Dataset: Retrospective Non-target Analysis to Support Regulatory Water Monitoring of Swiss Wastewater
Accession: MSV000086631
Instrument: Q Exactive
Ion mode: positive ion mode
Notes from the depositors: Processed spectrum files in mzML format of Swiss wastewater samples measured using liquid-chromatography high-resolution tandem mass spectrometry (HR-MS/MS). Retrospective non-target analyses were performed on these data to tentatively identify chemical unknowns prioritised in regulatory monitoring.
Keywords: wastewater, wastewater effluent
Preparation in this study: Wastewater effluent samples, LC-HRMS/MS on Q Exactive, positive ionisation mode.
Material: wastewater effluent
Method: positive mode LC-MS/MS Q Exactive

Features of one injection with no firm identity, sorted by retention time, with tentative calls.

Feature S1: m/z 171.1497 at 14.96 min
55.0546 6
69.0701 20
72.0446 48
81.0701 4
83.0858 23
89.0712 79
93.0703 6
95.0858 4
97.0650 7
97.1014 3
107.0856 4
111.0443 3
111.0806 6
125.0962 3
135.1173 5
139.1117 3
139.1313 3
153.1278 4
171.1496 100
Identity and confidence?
[M+H]+ of C9H18N2O; best candidate, uncertain: 3-Cyclohexyl-1,1-dimethylurea, CN(C)C(=O)NC1CCCCC1. Estimated probability 0.59.
Ranked candidates for C9H18N2O [M+H]+: 3-Cyclohexyl-1,1-dimethylurea, CN(C)C(=O)NC1CCCCC1 59%; other 41%
Fragment ions: 55.0546: C4H7+; 69.0701: C5H9+; 72.0446: C3H6NO+ (C6H13N lost); 81.0701: C6H9+ (C3H10N2O lost); 83.0858: C6H11+ (C3H8N2O lost); 89.0712: C3H9N2O+ (C6H10 lost); 93.0703: C7H9+ (C2H10N2O lost); 95.0858: C7H11+ (C2H8N2O lost); 97.0650: C6H9O+ (C3H10N2 lost); 107.0856: C8H11+ (CH8N2O lost); 111.0806: C7H11O+ (C2H8N2 lost); 171.1496: C9H19N2O+ (precursor)

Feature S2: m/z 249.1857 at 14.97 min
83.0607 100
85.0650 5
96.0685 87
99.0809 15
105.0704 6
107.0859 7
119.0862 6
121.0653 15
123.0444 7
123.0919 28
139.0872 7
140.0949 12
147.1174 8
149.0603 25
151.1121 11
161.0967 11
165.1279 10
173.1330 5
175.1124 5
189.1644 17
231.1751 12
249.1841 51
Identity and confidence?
Ion formula C16H25O2+; adduct and structure open. This scan alone may not settle the call.

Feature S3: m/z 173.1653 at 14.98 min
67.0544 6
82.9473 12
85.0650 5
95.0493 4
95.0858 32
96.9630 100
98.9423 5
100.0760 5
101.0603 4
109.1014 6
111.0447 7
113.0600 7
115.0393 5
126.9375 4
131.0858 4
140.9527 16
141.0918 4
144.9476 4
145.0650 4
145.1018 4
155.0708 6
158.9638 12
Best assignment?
C9H21N2O+; most likely C9H20N2O as [M+H]+. No structure assigned. Much of the strong signal is not assigned to this ion.

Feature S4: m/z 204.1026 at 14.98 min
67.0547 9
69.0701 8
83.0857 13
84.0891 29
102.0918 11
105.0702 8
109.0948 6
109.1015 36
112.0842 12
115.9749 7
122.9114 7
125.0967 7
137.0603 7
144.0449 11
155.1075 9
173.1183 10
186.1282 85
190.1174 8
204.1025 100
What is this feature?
Tentative composition C12H14NO2+. This scan alone may not settle the call.

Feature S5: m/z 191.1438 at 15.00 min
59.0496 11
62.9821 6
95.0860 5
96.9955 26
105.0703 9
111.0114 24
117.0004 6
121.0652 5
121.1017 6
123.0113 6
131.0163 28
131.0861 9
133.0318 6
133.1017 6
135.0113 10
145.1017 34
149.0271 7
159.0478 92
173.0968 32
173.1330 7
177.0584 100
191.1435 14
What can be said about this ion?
Tentative composition C13H19O+. Much of the strong signal is not assigned to this ion.

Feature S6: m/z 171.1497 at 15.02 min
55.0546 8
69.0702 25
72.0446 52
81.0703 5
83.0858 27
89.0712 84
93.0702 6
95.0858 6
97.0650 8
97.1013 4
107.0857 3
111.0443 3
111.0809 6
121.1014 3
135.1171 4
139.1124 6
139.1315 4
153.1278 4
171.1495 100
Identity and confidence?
[M+H]+ of C9H18N2O; best candidate, uncertain: 3-Cyclohexyl-1,1-dimethylurea, CN(C)C(=O)NC1CCCCC1. Estimated probability 0.60.
Ranked candidates for C9H18N2O [M+H]+: 3-Cyclohexyl-1,1-dimethylurea, CN(C)C(=O)NC1CCCCC1 60%; other 40%
Fragment ions: 55.0546: C4H7+; 69.0702: C5H9+; 72.0446: C3H6NO+ (C6H13N lost); 81.0703: C6H9+ (C3H10N2O lost); 83.0858: C6H11+ (C3H8N2O lost); 89.0712: C3H9N2O+ (C6H10 lost); 93.0702: C7H9+ (C2H10N2O lost); 95.0858: C7H11+ (C2H8N2O lost); 97.0650: C6H9O+ (C3H10N2 lost); 97.1013: C7H13+ (C2H6N2O lost); 111.0809: C7H11O+ (C2H8N2 lost); 171.1495: C9H19N2O+ (precursor)

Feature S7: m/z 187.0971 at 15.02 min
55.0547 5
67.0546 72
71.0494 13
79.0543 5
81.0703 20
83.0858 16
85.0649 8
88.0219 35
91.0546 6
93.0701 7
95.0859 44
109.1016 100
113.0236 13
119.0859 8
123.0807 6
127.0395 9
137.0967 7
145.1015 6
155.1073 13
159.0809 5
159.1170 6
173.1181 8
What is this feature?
C9H15O4+; most likely C9H14O4 as [M+H]+. No structure assigned. Estimated probability 0.88.
Fragment ions: 55.0547: C4H7+; 67.0546: C5H7+; 71.0494: C4H7O+; 79.0543: C6H7+; 81.0703: C6H9+; 83.0858: C6H11+; 85.0649: C5H9O+; 91.0546: C7H7+ (C2H8O4 lost); 93.0701: C7H9+ (C2H6O4 lost); 95.0859: C7H11+ (C2H4O4 lost); 109.1016: C8H13+ (CH2O4 lost); 113.0236: C5H5O3+ (C4H10O lost); 123.0807: C8H11O+ (CH2O2 + H2O lost); 127.0395: C6H7O3+ (C3H8O lost)

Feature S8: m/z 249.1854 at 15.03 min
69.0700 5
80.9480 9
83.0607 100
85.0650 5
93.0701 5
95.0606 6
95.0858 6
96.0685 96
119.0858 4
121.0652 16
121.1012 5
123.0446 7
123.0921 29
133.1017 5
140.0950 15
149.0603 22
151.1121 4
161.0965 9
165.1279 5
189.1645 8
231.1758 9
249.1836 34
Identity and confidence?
Ion formula C16H25O2+; adduct and structure open. This scan alone may not settle the call.

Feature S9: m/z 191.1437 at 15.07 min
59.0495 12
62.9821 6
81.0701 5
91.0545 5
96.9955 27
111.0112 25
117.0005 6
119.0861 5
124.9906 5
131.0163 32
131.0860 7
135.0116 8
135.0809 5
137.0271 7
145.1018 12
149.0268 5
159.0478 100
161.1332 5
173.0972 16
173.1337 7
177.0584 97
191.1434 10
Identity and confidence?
Tentative composition C13H19O+. Much of the strong signal is not assigned to this ion.

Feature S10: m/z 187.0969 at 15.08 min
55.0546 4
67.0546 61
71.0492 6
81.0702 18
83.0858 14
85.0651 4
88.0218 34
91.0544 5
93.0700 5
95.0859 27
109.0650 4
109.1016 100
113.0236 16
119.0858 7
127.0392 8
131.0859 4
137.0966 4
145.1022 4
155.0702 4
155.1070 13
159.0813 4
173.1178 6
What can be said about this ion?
C9H15O4+; most likely C9H14O4 as [M+H]+. No structure assigned. Estimated probability 0.88.
Fragment ions: 55.0546: C4H7+; 67.0546: C5H7+; 71.0492: C4H7O+; 81.0702: C6H9+; 83.0858: C6H11+; 85.0651: C5H9O+; 91.0544: C7H7+ (C2H8O4 lost); 93.0700: C7H9+ (C2H6O4 lost); 95.0859: C7H11+ (C2H4O4 lost); 109.0650: C7H9O+ (C2H6O3 lost); 109.1016: C8H13+ (CH2O4 lost); 113.0236: C5H5O3+ (C4H10O lost); 127.0392: C6H7O3+ (C3H8O lost); 155.0702: C8H11O3+ (CH4O lost)

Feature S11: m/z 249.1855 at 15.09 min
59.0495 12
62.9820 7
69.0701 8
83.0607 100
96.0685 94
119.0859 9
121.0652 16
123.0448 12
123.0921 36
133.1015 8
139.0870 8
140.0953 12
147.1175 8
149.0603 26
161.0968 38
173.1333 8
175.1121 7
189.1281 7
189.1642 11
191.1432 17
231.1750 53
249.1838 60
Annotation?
Ion formula C16H25O2+; adduct and structure open.

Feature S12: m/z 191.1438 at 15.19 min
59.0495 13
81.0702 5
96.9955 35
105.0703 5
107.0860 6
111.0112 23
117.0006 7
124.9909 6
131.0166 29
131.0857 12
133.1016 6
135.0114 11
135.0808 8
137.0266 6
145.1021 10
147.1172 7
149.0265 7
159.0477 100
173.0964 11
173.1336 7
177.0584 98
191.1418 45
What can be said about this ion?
Tentative composition C13H19O+. Much of the strong signal is not assigned to this ion.

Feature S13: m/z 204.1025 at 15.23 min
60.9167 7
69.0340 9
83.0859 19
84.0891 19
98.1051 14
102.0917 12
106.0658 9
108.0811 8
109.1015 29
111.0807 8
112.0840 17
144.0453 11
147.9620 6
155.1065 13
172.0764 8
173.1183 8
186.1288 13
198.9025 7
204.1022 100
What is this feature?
C12H14NO2+; most likely C12H13NO2 as [M+H]+. No structure assigned.

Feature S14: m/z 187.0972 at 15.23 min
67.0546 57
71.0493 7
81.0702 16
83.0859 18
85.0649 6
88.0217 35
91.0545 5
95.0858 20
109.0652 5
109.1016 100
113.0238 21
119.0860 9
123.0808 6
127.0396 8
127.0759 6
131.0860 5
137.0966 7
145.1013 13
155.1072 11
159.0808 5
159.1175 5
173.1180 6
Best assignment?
C9H15O4+; most likely C9H14O4 as [M+H]+. No structure assigned. Estimated probability 0.88.
Fragment ions: 67.0546: C5H7+; 71.0493: C4H7O+; 81.0702: C6H9+; 83.0859: C6H11+; 85.0649: C5H9O+; 91.0545: C7H7+ (C2H8O4 lost); 95.0858: C7H11+ (C2H4O4 lost); 109.0652: C7H9O+ (C2H6O3 lost); 109.1016: C8H13+ (CH2O4 lost); 113.0238: C5H5O3+ (C4H10O lost); 123.0808: C8H11O+ (CH2O2 + H2O lost); 127.0396: C6H7O3+ (C3H8O lost); 127.0759: C7H11O2+ (C2H4O2 lost)

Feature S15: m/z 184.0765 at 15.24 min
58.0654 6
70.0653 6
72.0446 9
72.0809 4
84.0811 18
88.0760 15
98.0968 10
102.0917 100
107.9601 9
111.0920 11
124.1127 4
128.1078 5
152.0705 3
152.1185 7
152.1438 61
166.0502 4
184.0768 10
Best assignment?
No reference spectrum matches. Formula: undetermined. Small ions: 111.0920 C6H11N2+, 88.0760 C4H10NO+, 58.0654 C3H8N+.

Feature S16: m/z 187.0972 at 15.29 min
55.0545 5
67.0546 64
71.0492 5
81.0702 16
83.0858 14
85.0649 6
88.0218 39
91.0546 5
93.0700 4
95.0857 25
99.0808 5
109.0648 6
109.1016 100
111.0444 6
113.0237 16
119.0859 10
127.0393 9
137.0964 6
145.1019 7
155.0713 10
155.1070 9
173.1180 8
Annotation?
C9H15O4+; most likely C9H14O4 as [M+H]+. No structure assigned. Estimated probability 0.88.
Fragment ions: 55.0545: C4H7+; 67.0546: C5H7+; 71.0492: C4H7O+; 81.0702: C6H9+; 83.0858: C6H11+; 85.0649: C5H9O+; 91.0546: C7H7+ (C2H8O4 lost); 93.0700: C7H9+ (C2H6O4 lost); 95.0857: C7H11+ (C2H4O4 lost); 99.0808: C6H11O+ (C3H4O3 lost); 109.0648: C7H9O+ (C2H6O3 lost); 109.1016: C8H13+ (CH2O4 lost); 111.0444: C6H7O2+ (C3H8O2 lost); 113.0237: C5H5O3+ (C4H10O lost); 127.0393: C6H7O3+ (C3H8O lost); 155.0713: C8H11O3+ (CH4O lost)

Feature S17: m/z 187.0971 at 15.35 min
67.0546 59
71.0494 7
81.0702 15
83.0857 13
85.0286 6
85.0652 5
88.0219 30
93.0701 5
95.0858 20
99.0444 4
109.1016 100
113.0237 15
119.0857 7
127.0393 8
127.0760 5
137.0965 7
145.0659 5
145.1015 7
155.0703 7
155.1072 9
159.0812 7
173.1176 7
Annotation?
C9H15O4+; most likely C9H14O4 as [M+H]+. No structure assigned. Estimated probability 0.88.
Fragment ions: 67.0546: C5H7+; 71.0494: C4H7O+; 81.0702: C6H9+; 83.0857: C6H11+; 85.0286: C4H5O2+; 85.0652: C5H9O+; 93.0701: C7H9+ (C2H6O4 lost); 95.0858: C7H11+ (C2H4O4 lost); 99.0444: C5H7O2+ (C4H8O2 lost); 109.1016: C8H13+ (CH2O4 lost); 113.0237: C5H5O3+ (C4H10O lost); 127.0393: C6H7O3+ (C3H8O lost); 127.0760: C7H11O2+ (C2H4O2 lost); 155.0703: C8H11O3+ (CH4O lost)

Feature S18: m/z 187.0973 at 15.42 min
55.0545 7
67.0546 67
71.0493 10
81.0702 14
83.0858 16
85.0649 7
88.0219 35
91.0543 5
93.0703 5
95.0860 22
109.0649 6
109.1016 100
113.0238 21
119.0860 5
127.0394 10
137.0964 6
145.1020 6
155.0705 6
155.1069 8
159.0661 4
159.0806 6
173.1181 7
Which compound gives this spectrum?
C9H15O4+; most likely C9H14O4 as [M+H]+. No structure assigned. Estimated probability 0.88.
Fragment ions: 55.0545: C4H7+; 67.0546: C5H7+; 71.0493: C4H7O+; 81.0702: C6H9+; 83.0858: C6H11+; 85.0649: C5H9O+; 91.0543: C7H7+ (C2H8O4 lost); 93.0703: C7H9+ (C2H6O4 lost); 95.0860: C7H11+ (C2H4O4 lost); 109.0649: C7H9O+ (C2H6O3 lost); 109.1016: C8H13+ (CH2O4 lost); 113.0238: C5H5O3+ (C4H10O lost); 127.0394: C6H7O3+ (C3H8O lost); 155.0705: C8H11O3+ (CH4O lost)

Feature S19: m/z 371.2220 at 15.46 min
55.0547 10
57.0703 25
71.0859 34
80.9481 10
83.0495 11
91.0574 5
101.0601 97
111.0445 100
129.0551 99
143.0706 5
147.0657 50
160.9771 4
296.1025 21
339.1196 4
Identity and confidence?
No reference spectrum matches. Tentative formulas, best first: C23H31O4+ (score 0.49, explains 81%). Small ions: 147.0657 C6H11O4+, 143.0706 C7H11O3+, 129.0551 C6H9O3+, 111.0445 C6H7O2+, 101.0601 C5H9O2+, 83.0495 C5H7O+, 71.0859 C5H11+, 57.0703 C4H9+, 55.0547 C4H7+.

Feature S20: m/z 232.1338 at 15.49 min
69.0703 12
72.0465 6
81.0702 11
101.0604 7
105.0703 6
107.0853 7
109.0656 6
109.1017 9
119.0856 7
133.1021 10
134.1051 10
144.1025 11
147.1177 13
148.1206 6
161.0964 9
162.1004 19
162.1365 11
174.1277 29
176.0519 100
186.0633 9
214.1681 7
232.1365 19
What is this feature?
Ion formula C14H18NO2+; adduct and structure open. This scan alone may not settle the call.

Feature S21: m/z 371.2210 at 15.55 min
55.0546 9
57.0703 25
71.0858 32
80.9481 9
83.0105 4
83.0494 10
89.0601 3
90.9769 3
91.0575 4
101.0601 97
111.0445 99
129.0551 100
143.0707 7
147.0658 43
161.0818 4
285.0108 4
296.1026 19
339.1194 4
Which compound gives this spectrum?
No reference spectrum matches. Tentative formulas, best first: C16H36O7P+ (score 0.08, explains 76%). Small ions: 147.0658 C6H11O4+, 143.0707 C7H11O3+, 129.0551 C6H9O3+, 111.0445 C6H7O2+, 101.0601 C5H9O2+, 83.0494 C5H7O+, 71.0858 C5H11+, 57.0703 C4H9+, 55.0546 C4H7+.

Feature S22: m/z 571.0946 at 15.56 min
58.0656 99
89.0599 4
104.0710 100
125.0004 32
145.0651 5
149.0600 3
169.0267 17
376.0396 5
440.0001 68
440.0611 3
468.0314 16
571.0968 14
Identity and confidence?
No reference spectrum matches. Formula: undetermined. Small ions: 104.0710 C4H10NO2+, 58.0656 C3H8N+.
